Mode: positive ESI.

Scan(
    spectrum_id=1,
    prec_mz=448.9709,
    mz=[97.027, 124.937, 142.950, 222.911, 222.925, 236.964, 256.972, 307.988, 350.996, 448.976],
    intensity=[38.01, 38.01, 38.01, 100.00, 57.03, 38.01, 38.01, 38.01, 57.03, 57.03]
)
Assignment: Likely inorganic or metal-containing ion. Retention time: 478 s.

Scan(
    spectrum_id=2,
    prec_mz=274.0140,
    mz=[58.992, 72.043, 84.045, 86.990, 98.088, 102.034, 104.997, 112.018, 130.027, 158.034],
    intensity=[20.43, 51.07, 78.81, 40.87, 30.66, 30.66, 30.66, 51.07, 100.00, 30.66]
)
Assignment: By mass alone: 102.034 C7H4N+, 84.045 C4H6NO+. No confident formula. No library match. Retention time: 476 s.

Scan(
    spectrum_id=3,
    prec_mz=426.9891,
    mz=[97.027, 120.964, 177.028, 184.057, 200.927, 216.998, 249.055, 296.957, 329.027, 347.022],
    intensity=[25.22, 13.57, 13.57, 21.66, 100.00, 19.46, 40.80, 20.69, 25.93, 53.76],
    annotation=["", "", "", "C6H11NNaO4+", "", "", "", "C7H7O9P2+", "", "C9H13N2NaO9P+ (HPO3 lost)"]
)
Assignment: Tentative composition C9H14N2NaO12P2+. Likely class: Pyrimidine nucleotides. Retention time: 477 s.

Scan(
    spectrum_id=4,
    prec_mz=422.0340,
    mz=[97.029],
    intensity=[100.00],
    annotation=["C5H5O2+"]
)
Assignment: [M+NH4]+ of C9H14N2O12P2, probably Uridine 5'-diphosphate, O=c1ccn(C2OC(COP(=O)(O)OP(=O)(O)O)C(O)C2O)c(=O)[nH]1. Likely class: Pyrimidine nucleotides. Retention time: 478 s.
Possible structures for C9H14N2O12P2 [M+NH4]+ (probability): Uridine 5'-diphosphate, O=c1ccn(C2OC(COP(=O)(O)OP(=O)(O)O)C(O)C2O)c(=O)[nH]1 (0.88); other (0.12)

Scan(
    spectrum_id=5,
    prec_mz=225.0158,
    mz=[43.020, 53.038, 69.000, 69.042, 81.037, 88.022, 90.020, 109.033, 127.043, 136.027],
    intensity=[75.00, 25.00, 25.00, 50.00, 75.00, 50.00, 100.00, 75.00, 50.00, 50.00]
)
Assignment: Tentative composition C6H10O7P+. The call may need more than this one scan. Some main peaks are unassigned, so the spectrum may be mixed. Retention time: 481 s.

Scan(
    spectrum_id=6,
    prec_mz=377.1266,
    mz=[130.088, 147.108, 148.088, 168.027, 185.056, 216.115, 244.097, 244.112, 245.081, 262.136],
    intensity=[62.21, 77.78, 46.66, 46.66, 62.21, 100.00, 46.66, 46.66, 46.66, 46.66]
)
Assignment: No confident formula. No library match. Retention time: 479 s.

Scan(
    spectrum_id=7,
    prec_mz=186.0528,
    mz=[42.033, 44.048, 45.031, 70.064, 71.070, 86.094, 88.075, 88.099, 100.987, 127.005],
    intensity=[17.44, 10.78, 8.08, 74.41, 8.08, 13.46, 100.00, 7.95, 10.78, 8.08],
    annotation=["C2H4N+", "", "", "", "", "", "C4H10NO+ (H3PO4 lost)", "", "", ""]
)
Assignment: Tentatively 2-(2-hydroxyethylamino)ethyl dihydrogen phosphate, O=P(O)(O)OCCNCCO (C4H12NO5P, [M+H]+). Likely class: Organic phosphoric acids and derivatives. The spectrum may be mixed. Retention time: 479 s.
Possible structures for C4H12NO5P [M+H]+ (probability): 2-(2-hydroxyethylamino)ethyl dihydrogen phosphate, O=P(O)(O)OCCNCCO (0.53); other (0.47)

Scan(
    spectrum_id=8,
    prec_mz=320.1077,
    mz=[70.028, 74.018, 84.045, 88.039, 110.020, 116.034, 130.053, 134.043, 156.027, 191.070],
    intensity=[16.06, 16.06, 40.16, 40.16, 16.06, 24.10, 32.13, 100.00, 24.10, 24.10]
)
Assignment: By mass alone: 116.034 C4H6NO3+, 88.039 C3H6NO2+, 84.045 C4H6NO+, 70.028 C3H4NO+. No confident formula. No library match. Retention time: 475 s.

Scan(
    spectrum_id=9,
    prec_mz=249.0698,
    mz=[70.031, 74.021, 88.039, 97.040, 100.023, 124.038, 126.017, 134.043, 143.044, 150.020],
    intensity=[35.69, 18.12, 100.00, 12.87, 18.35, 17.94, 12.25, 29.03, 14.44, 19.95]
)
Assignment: By mass alone: 143.044 C5H7N2O3+, 97.040 C4H5N2O+, 88.039 C3H6NO2+. No confident formula. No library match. Retention time: 473 s.

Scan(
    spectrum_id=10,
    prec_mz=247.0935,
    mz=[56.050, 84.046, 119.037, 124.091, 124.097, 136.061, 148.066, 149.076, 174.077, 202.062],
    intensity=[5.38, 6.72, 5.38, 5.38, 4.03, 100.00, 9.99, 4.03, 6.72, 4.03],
    annotation=["C3H6N+", "", "", "", "", "C5H6N5+", "", "", "C8H8N5+ (C2H3NO2 lost)", ""]
)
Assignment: Ion C10H11N6O2+, likely [M+H]+ of C10H10N6O2; structure open. Retention time: 476 s.

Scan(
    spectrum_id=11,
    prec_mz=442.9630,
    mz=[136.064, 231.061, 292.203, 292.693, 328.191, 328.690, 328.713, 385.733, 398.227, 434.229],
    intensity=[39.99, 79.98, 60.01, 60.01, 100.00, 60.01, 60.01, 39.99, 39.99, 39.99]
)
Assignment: Composition C9H14KN2O12P2+; not identified further. Another ion of the same compound would help confirm this. Some main peaks are unassigned, so the spectrum may be mixed. The spectrum may be mixed. Retention time: 479 s.

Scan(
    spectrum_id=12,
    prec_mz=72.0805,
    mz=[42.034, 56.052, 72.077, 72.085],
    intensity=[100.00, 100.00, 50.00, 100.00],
    annotation=["C2H4N+ (C2H6 lost)", "", "", ""]
)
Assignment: Ion C4H10N+, likely [M+H]+ of C4H9N; structure open. This scan alone may not settle the call. Retention time: 477 s.

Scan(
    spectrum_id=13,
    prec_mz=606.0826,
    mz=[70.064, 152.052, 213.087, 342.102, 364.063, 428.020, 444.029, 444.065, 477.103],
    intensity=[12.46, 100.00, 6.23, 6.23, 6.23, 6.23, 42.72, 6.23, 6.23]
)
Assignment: [M+H]+ of C16H25N5O16P2; a weak lead is Guanosine diphosphate mannose, Nc1nc2c(ncn2C2OC(COP(=O)(O)OP(=O)(O)OC3OC(CO)C(O)C(O)C3O)C(O)C2O)c(=O)[nH]1 or something close to it. Retention time: 477 s.
Possible structures for C16H25N5O16P2 [M+H]+ (probability): Guanosine diphosphate mannose, Nc1nc2c(ncn2C2OC(COP(=O)(O)OP(=O)(O)OC3OC(CO)C(O)C(O)C3O)C(O)C2O)c(=O)[nH]1 (0.62); other (0.38)

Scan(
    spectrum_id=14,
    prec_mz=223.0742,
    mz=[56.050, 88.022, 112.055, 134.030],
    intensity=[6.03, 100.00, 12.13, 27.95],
    annotation=["C3H6N+", "C3H6NS+", "", ""]
)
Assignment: [M+H]+ of C7H14N2O4S, probably Cystathionine, NC(CCSCC(N)C(=O)O)C(=O)O. Likely class: Carboxylic acids and derivatives. Retention time: 476 s.
Possible structures for C7H14N2O4S [M+H]+ (probability): Cystathionine, NC(CCSCC(N)C(=O)O)C(=O)O (0.88); other (0.12)

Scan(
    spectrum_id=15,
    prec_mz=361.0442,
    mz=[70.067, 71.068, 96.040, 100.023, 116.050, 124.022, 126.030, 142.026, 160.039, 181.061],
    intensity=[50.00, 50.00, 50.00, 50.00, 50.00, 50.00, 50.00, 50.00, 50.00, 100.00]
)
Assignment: By mass alone: 116.050 C8H6N+. No confident formula. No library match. The spectrum may be mixed. Retention time: 474 s.

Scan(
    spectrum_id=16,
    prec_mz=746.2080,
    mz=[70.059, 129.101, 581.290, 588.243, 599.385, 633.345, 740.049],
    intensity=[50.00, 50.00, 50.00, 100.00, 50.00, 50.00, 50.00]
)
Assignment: Tentative composition C26H45KNO21+. Another ion of the same compound would help confirm this. Retention time: 474 s.

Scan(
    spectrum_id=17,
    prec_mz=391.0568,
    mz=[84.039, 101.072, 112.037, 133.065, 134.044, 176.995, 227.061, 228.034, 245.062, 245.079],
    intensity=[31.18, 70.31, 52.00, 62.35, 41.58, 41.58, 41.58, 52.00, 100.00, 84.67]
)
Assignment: By mass alone: 101.072 C4H9N2O+. No confident formula. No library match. The spectrum may be mixed. Retention time: 475 s.

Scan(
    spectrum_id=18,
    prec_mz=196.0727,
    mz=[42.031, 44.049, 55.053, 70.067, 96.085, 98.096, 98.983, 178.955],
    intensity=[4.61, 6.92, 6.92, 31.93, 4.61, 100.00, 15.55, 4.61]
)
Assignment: Mass differences fit H3PO4 to 98.096. By mass alone: 98.096 C6H12N+, 55.053 C4H7+, 44.049 C2H6N+. No confident formula. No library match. Retention time: 477 s.

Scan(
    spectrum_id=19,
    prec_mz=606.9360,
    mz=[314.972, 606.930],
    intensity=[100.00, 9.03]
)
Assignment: Likely inorganic or metal-containing ion. Retention time: 474 s.

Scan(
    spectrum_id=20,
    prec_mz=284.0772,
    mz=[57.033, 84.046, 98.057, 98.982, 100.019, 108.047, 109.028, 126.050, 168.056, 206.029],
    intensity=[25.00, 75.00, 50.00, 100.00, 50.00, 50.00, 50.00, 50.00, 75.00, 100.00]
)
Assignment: Mass differences fit C6H8O6 to 108.047. By mass alone: 57.033 C3H5O+. No confident formula. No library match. Retention time: 476 s.

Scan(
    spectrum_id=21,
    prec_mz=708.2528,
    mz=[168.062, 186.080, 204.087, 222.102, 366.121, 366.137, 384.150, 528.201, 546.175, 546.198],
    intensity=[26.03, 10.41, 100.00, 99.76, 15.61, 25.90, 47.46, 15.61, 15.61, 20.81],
    annotation=["", "", "C8H14NO5+", "", "", "C14H24NO10+", "C14H26NO11+", "", "", "C20H36NO16+"]
)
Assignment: Likely Glycan LNT, CC(=O)NC1C(OC2C(O)C(CO)OC(OC3C(CO)OC(O)C(O)C3O)C2O)OC(CO)C(O)C1OC1OC(CO)C(O)C(O)C1O or a close isomer (C26H45NO21, [M+H]+). Likely class: Organooxygen compounds. Retention time: 474 s.

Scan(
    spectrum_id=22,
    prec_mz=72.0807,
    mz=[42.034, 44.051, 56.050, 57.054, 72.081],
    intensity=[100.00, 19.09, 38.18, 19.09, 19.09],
    annotation=["C2H4N+ (C2H6 lost)", "", "C3H6N+ (CH4 lost)", "", "C4H10N+ precursor"]
)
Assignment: Tentative composition C4H10N+. Possibly formed in the source. Retention time: 479 s.

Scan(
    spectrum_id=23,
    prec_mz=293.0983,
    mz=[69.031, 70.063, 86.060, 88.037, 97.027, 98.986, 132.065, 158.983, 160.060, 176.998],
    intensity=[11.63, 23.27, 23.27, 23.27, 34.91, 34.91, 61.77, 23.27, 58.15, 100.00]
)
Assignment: Composition C10H17N2O8+; not identified further. The spectrum may be mixed. Retention time: 481 s.

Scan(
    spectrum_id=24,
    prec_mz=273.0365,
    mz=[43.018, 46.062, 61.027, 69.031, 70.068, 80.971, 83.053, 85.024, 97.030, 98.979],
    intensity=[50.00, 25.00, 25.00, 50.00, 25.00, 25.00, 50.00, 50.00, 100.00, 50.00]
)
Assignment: Composition C7H14O9P+; not identified further. This scan alone may not settle the call. Some main peaks are unassigned, so the spectrum may be mixed. Retention time: 474 s.

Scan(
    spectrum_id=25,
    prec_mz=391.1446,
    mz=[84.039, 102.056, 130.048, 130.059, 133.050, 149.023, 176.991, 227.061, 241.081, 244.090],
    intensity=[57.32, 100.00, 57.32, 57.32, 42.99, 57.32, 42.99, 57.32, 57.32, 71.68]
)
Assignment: By mass alone: 102.056 C4H8NO2+. Candidate ion formulas, none certain: C14H23N4O9+, score 0.17. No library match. Retention time: 477 s.

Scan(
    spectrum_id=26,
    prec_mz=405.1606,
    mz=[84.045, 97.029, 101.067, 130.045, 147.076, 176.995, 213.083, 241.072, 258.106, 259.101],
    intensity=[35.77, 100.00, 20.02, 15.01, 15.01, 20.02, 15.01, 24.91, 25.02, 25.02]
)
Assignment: By mass alone: 84.045 C4H6NO+. No confident formula. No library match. The spectrum may be mixed. Retention time: 473 s.

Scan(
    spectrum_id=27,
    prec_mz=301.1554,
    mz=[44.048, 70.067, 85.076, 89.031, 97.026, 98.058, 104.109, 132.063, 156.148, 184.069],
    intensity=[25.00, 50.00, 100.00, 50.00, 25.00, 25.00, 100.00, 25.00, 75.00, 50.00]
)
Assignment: By mass alone: 85.076 C4H9N2+. No confident formula. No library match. Retention time: 480 s.

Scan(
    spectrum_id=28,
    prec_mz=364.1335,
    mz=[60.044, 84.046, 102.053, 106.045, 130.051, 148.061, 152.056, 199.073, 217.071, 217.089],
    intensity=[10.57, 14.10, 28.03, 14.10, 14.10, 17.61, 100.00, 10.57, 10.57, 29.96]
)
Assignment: By mass alone: 60.044 C2H6NO+. No confident formula. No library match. Retention time: 474 s.

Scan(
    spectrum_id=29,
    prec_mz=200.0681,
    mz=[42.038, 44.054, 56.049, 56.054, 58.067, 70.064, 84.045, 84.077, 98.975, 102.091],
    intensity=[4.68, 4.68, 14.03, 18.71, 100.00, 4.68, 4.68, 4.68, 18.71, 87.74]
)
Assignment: Tentative composition C5H15NO5P+. The call may need more than this one scan. Some main peaks are unassigned, so the spectrum may be mixed. Retention time: 476 s.

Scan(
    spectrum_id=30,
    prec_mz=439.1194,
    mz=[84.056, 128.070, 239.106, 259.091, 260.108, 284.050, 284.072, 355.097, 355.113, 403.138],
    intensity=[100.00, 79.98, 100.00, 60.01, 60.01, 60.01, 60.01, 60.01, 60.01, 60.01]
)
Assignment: No confident formula. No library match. Retention time: 480 s.

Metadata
Organism or sample type: Homo sapiens
MS platform: ABI Sciex 6600 TripleTOF
Strain: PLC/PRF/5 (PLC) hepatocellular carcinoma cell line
Material: Cultured cells
Genotype: circLARP2 knockout
Sample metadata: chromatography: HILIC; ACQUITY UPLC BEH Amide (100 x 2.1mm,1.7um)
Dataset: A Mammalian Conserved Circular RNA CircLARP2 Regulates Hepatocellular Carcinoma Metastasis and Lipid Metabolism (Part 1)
